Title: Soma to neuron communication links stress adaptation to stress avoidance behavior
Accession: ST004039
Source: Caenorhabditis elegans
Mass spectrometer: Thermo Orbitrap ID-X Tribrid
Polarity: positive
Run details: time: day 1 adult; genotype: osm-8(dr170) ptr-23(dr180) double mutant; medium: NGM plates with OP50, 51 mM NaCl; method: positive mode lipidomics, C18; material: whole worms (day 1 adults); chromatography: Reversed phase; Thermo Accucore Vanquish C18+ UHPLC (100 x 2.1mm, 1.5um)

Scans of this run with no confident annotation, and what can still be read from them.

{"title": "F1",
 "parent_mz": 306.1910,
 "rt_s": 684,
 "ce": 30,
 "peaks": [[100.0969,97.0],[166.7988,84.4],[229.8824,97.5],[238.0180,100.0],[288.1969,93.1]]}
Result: Ion formula probably C14H28NO6+. Another ion of the same compound would help confirm this. Some main peaks are unassigned, so the spectrum may be mixed.

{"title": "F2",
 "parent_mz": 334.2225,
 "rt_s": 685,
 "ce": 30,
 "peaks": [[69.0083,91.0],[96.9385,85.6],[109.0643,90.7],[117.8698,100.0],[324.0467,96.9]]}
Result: Composition C16H32NO6+; not identified further. This scan alone may not settle the call. Some main peaks are unassigned, so the spectrum may be mixed. The spectrum may be mixed.

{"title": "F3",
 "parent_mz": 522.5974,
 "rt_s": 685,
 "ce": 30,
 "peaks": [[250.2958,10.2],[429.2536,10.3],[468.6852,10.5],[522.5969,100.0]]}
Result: Ion formula probably C36H76N+.

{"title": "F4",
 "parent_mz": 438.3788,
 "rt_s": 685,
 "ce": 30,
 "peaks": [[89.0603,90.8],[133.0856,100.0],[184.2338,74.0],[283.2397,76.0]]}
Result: Ion formula probably C23H52NO6+. The spectrum may be mixed.
Structure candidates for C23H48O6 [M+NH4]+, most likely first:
2-[2-[2-[2-(2-tridecoxyethoxy)ethoxy]ethoxy]ethoxy]ethanol, CCCCCCCCCCCCCOCCOCCOCCOCCOCCO 0.15
other 0.85

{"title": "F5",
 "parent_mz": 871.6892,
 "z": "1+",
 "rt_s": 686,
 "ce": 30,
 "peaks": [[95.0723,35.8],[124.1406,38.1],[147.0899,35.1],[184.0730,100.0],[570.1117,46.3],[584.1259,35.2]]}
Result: Ion formula probably C49H96N2O8P+.

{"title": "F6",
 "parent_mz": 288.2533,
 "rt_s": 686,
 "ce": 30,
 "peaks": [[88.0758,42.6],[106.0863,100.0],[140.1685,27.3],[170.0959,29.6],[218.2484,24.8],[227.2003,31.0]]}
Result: Small ions: 106.0863 C4H12NO2+, 88.0758 C4H10NO+. Formula: undetermined. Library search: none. The spectrum may be mixed.

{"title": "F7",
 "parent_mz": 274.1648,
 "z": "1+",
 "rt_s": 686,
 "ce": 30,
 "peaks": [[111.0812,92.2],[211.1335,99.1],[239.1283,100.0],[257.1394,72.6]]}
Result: Ion formula probably C13H24NO5+.
Fragment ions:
m/z 111.0812 C7H11O+ (C6H13NO4 lost)
m/z 239.1283 C13H19O4+ (H2O + NH3 lost)

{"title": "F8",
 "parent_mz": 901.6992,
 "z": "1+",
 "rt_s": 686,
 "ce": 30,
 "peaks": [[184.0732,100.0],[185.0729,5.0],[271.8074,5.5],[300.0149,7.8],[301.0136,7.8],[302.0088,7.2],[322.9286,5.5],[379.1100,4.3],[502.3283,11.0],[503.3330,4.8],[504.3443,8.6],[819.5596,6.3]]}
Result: Probably PC 42:3;O, C50H94NO9P, as [M+NH4]+.
Fragment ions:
m/z 184.0732 C5H15NO4P+
m/z 502.3283 C26H49NO6P+
m/z 504.3443 C26H51NO6P+

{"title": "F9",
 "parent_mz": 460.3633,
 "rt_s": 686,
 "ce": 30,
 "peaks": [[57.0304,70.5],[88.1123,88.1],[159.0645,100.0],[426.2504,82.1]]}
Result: Ion formula probably C25H50NO6+. The spectrum may be mixed.
Fragment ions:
m/z 159.0645 C7H11O4+

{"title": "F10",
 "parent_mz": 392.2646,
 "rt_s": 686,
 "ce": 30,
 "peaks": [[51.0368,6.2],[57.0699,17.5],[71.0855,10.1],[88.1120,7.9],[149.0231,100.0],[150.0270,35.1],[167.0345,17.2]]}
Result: Ion formula probably C19H38NO7+. This spectrum alone may not be enough to confirm it. The spectrum may be mixed.
Fragment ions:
m/z 57.0699 C4H9+
m/z 71.0855 C5H11+
m/z 149.0231 C8H5O3+
m/z 167.0345 C8H7O4+

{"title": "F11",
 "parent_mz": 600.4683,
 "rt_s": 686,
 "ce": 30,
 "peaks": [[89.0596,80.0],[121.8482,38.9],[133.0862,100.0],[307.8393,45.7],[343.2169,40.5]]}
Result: [M+NH4]+ of C30H62O10; probably Polidocanol, CCCCCCCCCCCCOCCOCCOCCOCCOCCOCCOCCOCCOCCO or a near isomer.
Structure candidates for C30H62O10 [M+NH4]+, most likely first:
Polidocanol, CCCCCCCCCCCCOCCOCCOCCOCCOCCOCCOCCOCCOCCO 0.49
CCCCCCOCCOCCOCCOCCOCCOCCOCCOCCOCCOCCCCCC 0.10
CCCCCCCOCCOCCOCCOCCOCCOCCOCCOCCOCCOCCCCC 0.09
CCCCCCCCOCCOCCOCCOCCOCCOCCOCCOCCOCCOCCCC 0.04
other 0.28
Fragment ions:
m/z 89.0596 C4H9O2+
m/z 133.0862 C6H13O3+

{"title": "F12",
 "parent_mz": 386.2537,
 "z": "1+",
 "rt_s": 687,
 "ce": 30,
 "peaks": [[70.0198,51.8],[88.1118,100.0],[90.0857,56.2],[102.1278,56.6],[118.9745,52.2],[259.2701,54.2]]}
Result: Ion formula probably C20H36NO6+. Some main peaks are unassigned, so the spectrum may be mixed. The spectrum may be mixed.

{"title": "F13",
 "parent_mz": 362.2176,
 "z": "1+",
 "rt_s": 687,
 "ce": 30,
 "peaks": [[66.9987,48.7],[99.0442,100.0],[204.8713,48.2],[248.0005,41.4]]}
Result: Composition C17H32NO7+; not identified further. This scan alone may not settle the call. Some main peaks are unassigned, so the spectrum may be mixed.

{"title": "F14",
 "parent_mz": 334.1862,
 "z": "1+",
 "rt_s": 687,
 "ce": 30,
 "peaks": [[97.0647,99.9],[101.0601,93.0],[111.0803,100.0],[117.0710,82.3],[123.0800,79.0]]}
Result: Ion formula probably C15H28NO7+. This scan alone may not settle the call.
Fragment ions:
m/z 97.0647 C6H9O+
m/z 101.0601 C5H9O2+
m/z 111.0803 C7H11O+
m/z 123.0800 C8H11O+

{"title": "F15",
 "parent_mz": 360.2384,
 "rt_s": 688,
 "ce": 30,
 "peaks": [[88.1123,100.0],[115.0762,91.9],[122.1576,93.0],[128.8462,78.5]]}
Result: Ion formula probably C18H34NO6+. Another ion of the same compound would help confirm this.

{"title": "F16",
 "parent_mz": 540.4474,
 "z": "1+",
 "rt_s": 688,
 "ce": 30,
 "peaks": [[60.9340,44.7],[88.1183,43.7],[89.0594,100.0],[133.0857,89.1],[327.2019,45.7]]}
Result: [M+NH4]+ of C28H58O8; a weak lead is CCCCCCCCCCCCCCOCCOCCOCCOCCOCCOCCOCCO or something close to it. This scan alone may not settle the call.
Structure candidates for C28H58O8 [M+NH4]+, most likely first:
CCCCCCCCCCCCCCOCCOCCOCCOCCOCCOCCOCCO 0.53
other 0.47
